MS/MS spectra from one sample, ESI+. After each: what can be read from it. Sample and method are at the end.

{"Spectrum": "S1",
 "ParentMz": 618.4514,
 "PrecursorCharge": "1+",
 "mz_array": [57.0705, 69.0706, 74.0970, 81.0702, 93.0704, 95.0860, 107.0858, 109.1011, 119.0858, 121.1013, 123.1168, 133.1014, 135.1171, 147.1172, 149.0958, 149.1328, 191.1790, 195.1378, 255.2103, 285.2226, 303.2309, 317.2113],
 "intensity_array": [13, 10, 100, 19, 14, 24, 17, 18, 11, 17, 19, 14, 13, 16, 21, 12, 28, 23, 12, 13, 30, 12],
 "label": ["C4H9+", "C5H9+", "C4H12N+", "C6H9+", "C7H9+", "C7H11+", "C8H11+", "C8H13+", "C9H11+", "", "", "", "", "", "", "C11H17+", "C14H23+", "C12H19O2+", "C19H27+", "C20H29O+", "", "C20H29O3+"]}
Assignment: Tentative composition C40H60NO4+. (p = 0.63). RT 10.9 min.
Chance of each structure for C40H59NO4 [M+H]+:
  CC1=CCCC2C1(C)CCC(C)C2(C)CCC(=CN1C(=O)C=C(CCC2(C)C(C)CCC3(C)C(C)=CCCC32)C1=O)CC(=O)O, p=9%
  CC1=CCCC2C1(C)CCC(C)C2(C)CC=C1CC(=O)N(C=C(CCC2(C)C(C)CCC3(C)C(C)=CCCC32)CC(=O)O)C1=O, p=3%
  not listed, p=88%

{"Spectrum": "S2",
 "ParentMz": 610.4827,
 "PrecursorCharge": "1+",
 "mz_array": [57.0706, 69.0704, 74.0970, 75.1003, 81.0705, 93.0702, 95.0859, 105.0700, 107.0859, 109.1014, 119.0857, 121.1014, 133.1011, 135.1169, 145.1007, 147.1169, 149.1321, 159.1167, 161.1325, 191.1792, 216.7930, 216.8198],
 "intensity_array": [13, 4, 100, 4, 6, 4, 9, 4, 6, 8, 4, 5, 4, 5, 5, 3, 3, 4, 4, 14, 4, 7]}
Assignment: Low-mass fragments fit 109.1014 C8H13+, 107.0859 C8H11+, 95.0859 C7H11+. RT 10.9 min.

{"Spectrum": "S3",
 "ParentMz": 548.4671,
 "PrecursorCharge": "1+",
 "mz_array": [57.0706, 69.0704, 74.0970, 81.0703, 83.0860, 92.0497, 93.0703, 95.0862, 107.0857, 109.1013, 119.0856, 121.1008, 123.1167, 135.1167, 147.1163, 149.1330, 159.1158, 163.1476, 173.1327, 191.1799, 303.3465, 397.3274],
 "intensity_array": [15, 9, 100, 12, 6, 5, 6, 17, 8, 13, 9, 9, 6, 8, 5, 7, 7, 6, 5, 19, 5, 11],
 "label": ["C4H9+", "C5H9+", "", "C6H9+", "C6H11+", "", "C7H9+", "C7H11+", "C8H11+", "C8H13+", "C9H11+", "", "", "", "", "C11H17+", "", "C12H19+", "", "C14H23+", "", ""]}
Assignment: Tentative composition C34H62NO4+. (p = 0.66). RT 10.9 min.

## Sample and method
Source given for the study: environmental samples
Instrument: Q Exactive HF
Preparation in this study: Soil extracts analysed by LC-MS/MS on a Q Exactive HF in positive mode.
Method: positive mode LC-MS/MS, Q Exactive HF
Setting: forest
Material: forest soil
Project: Tuebingen Forest Soil Meta-Metabolome
